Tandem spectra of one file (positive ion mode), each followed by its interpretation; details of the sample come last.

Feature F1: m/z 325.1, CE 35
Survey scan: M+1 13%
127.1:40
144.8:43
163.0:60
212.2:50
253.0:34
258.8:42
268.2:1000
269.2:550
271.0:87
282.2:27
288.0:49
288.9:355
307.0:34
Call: Best ion formula, uncertain: C12H21O10+. This spectrum alone may not be enough to confirm it. Retention time: 6.5 min.

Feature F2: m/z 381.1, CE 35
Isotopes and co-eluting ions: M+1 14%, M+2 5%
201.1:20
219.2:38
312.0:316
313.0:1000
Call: Likely inorganic or metal-containing ion. A better scan would help confirm this. (p = 0.78). Retention time: 6.8 min.

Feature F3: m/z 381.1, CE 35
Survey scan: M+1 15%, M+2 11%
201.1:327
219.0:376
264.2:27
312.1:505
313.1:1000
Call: Likely inorganic or metal-containing ion. A better scan would help confirm this. (p = 0.78). Retention time: 6.6 min.

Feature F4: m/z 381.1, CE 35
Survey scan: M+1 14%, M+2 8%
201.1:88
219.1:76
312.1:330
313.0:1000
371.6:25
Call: Likely inorganic or metal-containing ion. A better scan would help confirm this. (p = 0.78). Retention time: 6.8 min.

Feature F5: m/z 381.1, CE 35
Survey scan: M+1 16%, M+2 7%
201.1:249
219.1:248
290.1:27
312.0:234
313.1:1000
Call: Likely inorganic or metal-containing ion. A better scan would help confirm this. (p = 0.78). Retention time: 6.4 min.

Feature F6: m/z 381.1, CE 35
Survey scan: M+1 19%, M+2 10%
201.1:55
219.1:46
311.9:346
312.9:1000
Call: Likely inorganic or metal-containing ion. A better scan would help confirm this. (p = 0.78). Retention time: 6.8 min.

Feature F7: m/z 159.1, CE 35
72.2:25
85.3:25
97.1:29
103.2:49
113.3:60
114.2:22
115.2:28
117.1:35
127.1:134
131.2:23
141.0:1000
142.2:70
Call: Best ion formula, uncertain: C7H15N2O2+. This spectrum alone may not be enough to confirm it. Retention time: 6.9 min.

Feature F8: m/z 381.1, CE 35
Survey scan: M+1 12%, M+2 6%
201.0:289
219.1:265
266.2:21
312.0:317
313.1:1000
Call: Likely inorganic or metal-containing ion. A better scan would help confirm this. (p = 0.78). Retention time: 6.5 min.

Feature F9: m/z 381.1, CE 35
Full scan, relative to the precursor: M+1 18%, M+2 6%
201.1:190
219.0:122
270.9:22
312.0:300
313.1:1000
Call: Likely inorganic or metal-containing ion. A better scan would help confirm this. (p = 0.78). Retention time: 6.6 min.

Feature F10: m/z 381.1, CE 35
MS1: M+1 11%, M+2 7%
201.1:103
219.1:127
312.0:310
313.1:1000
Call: Likely inorganic or metal-containing ion. A better scan would help confirm this. (p = 0.78). Retention time: 6.7 min.

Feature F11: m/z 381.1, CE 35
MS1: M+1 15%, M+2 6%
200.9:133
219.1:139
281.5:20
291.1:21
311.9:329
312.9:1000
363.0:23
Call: Likely inorganic or metal-containing ion. A better scan would help confirm this. (p = 0.78). Retention time: 6.6 min.

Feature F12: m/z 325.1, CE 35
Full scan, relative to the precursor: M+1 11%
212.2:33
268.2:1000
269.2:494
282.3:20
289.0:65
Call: Best ion formula, uncertain: C12H21O10+. This spectrum alone may not be enough to confirm it. Retention time: 6.5 min.

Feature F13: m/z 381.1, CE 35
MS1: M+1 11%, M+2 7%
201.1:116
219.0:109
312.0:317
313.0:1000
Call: Likely inorganic or metal-containing ion. A better scan would help confirm this. (p = 0.78). Retention time: 6.7 min.

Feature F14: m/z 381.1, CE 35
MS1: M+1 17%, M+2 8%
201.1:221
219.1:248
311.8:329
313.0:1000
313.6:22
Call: Likely inorganic or metal-containing ion. A better scan would help confirm this. (p = 0.78). Retention time: 6.5 min.

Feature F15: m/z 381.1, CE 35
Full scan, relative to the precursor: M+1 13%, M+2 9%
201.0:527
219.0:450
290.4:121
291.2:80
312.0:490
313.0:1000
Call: Likely inorganic or metal-containing ion. A better scan would help confirm this. (p = 0.78). Retention time: 6.4 min.

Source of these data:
Species named by the depositors: Brassica oleracea var. capitata
Mass spectrometer: LTQ-FT (Thermo Fisher Scientific)
Sample metadata: cultivar: Satsukiou; organism: Brassica oleracea var. capitata; tissue: leaf
Project: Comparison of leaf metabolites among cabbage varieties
